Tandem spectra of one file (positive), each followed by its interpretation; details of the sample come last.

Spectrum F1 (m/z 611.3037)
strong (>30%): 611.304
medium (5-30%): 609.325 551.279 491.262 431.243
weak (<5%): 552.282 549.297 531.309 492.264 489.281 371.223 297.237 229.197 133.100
Best ion formula, uncertain: C29H48NaO12+. A better scan would help confirm this. RT 6.0 min.

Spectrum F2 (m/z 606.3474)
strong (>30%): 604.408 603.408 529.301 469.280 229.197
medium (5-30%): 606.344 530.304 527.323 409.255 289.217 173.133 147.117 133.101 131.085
Ion C29H52NO12+, likely [M+NH4]+ of C29H48O12; structure open. A better scan would help confirm this. Confidence 0.86. RT 6.0 min.
Assigned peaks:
  131.085 = C10H11+
  133.101 = C10H13+
  147.117 = C11H15+
  173.133 = C13H17+
  289.217 = C19H29O2+
  469.280 = C25H41O8+ loss of C4H11NO4
  527.323 = C28H47O9+ loss of CH5NO3
  529.301 = C27H45O10+ loss of C2H7NO2
  606.344 = C29H52NO12+ precursor

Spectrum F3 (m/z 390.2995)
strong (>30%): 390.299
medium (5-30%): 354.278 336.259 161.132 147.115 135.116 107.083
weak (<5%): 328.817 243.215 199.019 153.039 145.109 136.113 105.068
Best ion formula, uncertain: C24H40NO3+. RT 6.0 min.

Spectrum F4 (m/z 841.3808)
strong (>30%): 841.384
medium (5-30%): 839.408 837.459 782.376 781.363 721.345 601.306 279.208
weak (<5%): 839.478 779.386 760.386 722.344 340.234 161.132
Best ion formula, uncertain: C41H54N8NaO10+. A better scan would help confirm this. Confidence 0.71. RT 6.0 min.
Assigned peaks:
  161.132 = C12H17+
  779.386 = C40H52N8NaO7+ loss of CH2O3
  781.363 = C39H50N8NaO8+ loss of C2H4O2
  841.384 = C41H54N8NaO10+ precursor

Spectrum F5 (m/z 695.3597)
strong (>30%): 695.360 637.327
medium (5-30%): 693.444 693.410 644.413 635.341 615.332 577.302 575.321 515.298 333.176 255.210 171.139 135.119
Best ion formula, uncertain: C36H55O13+. A better scan would help confirm this. RT 6.0 min.

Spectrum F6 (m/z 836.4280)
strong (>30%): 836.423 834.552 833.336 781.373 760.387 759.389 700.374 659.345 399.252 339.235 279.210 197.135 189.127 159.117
Best ion formula, uncertain: C39H66NO18+. This ion alone may not settle the call. Confidence 0.66. RT 6.0 min.
Assigned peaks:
  159.117 = C12H15+
  189.127 = C13H17O+
  279.210 = C21H27+
  399.252 = C25H35O4+
  700.374 = C31H58NO16+ loss of C8H8O2
  759.389 = C33H61NO18+•
  760.387 = C37H60O16+•
  781.373 = C35H59NO18+•
  836.423 = C39H66NO18+ precursor

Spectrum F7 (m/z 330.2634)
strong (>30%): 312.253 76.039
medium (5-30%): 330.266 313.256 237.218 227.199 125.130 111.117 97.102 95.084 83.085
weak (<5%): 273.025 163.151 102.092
Likely 3-hydroxyhexadecanoyl glycine, CCCCCCCCCCCCCC(O)CC(=O)NCC(=O)O or a close isomer (C18H35NO4, [M+H]+). Confidence 0.77. RT 6.0 min.
Possible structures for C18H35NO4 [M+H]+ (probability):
  3-hydroxyhexadecanoyl glycine, CCCCCCCCCCCCCC(O)CC(=O)NCC(=O)O (0.77)
  other (0.23)
Assigned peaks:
  76.039 = C2H6NO2+
  83.085 = C6H11+
  97.102 = C7H13+
  111.117 = C8H15+
  227.199 = C14H27O2+ loss of C4H9NO2
  312.253 = C18H34NO3+ loss of H2O
  330.266 = C18H36NO4+ precursor

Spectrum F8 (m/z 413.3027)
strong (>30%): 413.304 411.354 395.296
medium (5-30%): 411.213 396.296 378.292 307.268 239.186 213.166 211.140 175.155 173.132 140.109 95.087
Low-mass fragments fit 173.132 C13H17+. RT 6.1 min.

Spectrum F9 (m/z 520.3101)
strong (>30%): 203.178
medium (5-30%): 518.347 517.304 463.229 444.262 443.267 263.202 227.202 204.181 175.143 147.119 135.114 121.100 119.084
The ion is C25H46NO10+. A better scan would help confirm this. Confidence 0.93. RT 6.1 min.
Assigned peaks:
  119.084 = C9H11+
  203.178 = C15H23+

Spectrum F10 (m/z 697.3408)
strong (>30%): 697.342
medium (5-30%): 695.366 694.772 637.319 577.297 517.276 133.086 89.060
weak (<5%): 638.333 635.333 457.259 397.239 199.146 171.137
Best ion formula, uncertain: C33H54NaO14+. A better scan would help confirm this. Confidence 0.81. RT 6.1 min.
Assigned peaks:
  89.060 = C4H9O2+
  133.086 = C6H13O3+
  171.137 = C10H19O2+
  517.276 = C27H42NaO8+ loss of C6H12O6
  697.342 = C33H54NaO14+ precursor

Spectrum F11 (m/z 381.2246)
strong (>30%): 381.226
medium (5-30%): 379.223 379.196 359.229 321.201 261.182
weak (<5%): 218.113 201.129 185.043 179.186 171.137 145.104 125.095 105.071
Best ion formula, uncertain: C19H34NaO6+. A better scan would help confirm this. RT 6.1 min.

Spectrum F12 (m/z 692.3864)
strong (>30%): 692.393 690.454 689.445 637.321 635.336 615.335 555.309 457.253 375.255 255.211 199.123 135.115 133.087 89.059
Low-mass fragments fit 89.059 C4H9O2+. Commonly read as 89.059 (polyethylene glycol unit), though other structures fit. RT 6.1 min.

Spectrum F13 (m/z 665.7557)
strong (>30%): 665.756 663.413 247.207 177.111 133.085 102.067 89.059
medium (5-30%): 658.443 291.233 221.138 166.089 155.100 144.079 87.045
Low-mass fragments fit 89.059 C4H9O2+, 87.045 C4H7O2+. Commonly read as 89.059 (polyethylene glycol unit), though other structures fit. RT 6.1 min.

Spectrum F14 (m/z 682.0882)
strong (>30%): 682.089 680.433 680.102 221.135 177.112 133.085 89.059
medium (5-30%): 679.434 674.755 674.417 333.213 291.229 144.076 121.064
Low-mass fragments fit 144.076 C5H10N3O2+, 89.059 C4H9O2+. Commonly read as 89.059 (polyethylene glycol unit), though other structures fit. RT 6.1 min.

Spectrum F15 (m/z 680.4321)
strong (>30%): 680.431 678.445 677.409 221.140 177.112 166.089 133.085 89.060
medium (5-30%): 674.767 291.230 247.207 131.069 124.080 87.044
Low-mass fragments fit 89.060 C4H9O2+, 87.044 C4H7O2+. Commonly read as 89.060 (polyethylene glycol unit), though other structures fit. RT 6.1 min.

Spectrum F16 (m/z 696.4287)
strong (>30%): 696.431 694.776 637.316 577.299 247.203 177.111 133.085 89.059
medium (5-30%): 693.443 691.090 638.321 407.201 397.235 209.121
Low-mass fragments fit 89.059 C4H9O2+. Commonly read as 89.059 (polyethylene glycol unit), though other structures fit. RT 6.1 min.

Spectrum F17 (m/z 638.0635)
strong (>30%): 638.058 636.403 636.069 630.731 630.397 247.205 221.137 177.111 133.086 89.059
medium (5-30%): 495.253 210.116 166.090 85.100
Low-mass fragments fit 89.059 C4H9O2+, 85.100 C6H13+. Commonly read as 89.059 (polyethylene glycol unit), though other structures fit. RT 6.1 min.

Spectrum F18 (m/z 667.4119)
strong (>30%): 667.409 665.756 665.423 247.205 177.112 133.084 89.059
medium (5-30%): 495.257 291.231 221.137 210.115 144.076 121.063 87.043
Low-mass fragments fit 144.076 C5H10N3O2+, 89.059 C4H9O2+. Commonly read as 89.059 (polyethylene glycol unit), though other structures fit. RT 6.1 min.

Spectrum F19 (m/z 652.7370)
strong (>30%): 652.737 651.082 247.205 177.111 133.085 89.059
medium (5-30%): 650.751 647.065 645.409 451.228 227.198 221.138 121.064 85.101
Low-mass fragments fit 89.059 C4H9O2+, 85.101 C6H13+. Commonly read as 89.059 (polyethylene glycol unit), though other structures fit. RT 6.1 min.

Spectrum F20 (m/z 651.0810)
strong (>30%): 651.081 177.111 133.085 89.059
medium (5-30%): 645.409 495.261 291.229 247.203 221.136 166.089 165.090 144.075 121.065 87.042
Low-mass fragments fit 121.065 C8H9O+, 89.059 C4H9O2+. Commonly read as 89.059 (polyethylene glycol unit), though other structures fit. RT 6.1 min.

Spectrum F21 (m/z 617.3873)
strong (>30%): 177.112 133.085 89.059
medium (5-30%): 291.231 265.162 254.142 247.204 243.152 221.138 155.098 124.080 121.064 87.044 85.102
Low-mass fragments fit 89.059 C4H9O2+, 87.044 C4H7O2+. Commonly read as 89.059 (polyethylene glycol unit), though other structures fit. RT 6.1 min.

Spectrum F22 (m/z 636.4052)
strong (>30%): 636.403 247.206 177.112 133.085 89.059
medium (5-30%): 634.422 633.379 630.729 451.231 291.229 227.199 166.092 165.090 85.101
Low-mass fragments fit 89.059 C4H9O2+, 85.101 C6H13+. Commonly read as 89.059 (polyethylene glycol unit), though other structures fit. RT 6.1 min.

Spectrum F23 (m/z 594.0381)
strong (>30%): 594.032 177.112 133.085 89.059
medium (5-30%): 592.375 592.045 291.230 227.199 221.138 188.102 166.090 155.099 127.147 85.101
Low-mass fragments fit 89.059 C4H9O2+, 85.101 C6H13+. Commonly read as 89.059 (polyethylene glycol unit), though other structures fit. RT 6.1 min.

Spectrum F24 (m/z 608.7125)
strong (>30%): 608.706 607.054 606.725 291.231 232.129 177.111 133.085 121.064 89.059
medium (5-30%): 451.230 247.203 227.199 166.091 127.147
Low-mass fragments fit 127.147 C9H19+, 89.059 C4H9O2+. Commonly read as 89.059 (polyethylene glycol unit), though other structures fit. RT 6.1 min.

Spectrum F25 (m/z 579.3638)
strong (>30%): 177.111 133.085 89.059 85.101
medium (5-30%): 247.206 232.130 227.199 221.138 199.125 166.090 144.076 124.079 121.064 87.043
Low-mass fragments fit 89.059 C4H9O2+, 87.043 C4H7O2+, 85.101 C6H13+. Commonly read as 89.059 (polyethylene glycol unit), though other structures fit. RT 6.1 min.

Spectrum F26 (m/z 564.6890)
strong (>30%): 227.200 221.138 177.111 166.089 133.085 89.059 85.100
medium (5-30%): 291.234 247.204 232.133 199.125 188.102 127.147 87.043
Low-mass fragments fit 127.147 C9H19+, 89.059 C4H9O2+, 87.043 C4H7O2+, 85.100 C6H13+. Commonly read as 89.059 (polyethylene glycol unit), though other structures fit. RT 6.1 min.

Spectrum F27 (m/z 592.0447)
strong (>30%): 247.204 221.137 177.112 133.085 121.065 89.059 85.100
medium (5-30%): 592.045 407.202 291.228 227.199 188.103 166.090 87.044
Low-mass fragments fit 121.065 C8H9O+, 89.059 C4H9O2+, 87.044 C4H7O2+, 85.100 C6H13+. Commonly read as 89.059 (polyethylene glycol unit), though other structures fit. RT 6.2 min.

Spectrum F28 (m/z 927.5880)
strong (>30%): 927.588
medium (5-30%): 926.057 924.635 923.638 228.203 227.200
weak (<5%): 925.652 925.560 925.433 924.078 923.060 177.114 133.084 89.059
Best ion formula, uncertain: C44H88NaO18+. A better scan would help confirm this. RT 6.2 min.

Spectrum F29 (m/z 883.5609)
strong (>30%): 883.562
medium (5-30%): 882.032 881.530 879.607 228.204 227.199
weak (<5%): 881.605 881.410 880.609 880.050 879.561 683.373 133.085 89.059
Tentatively CCCCCCCCCCCC(=O)OCCOCCOCCOCCOCCOCCOCCOCCOCCOCCOCCOCCOCCOCCOCCO or a related isomer (C42H84O17, [M+Na]+). RT 6.2 min.

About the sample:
Source: Homo sapiens
Acquired on: maXis
Study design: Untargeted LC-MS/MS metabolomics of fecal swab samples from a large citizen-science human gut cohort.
Material: feces
Extract: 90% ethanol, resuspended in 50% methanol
Data set: AmericanGut3K dataset
Tags: Fecal
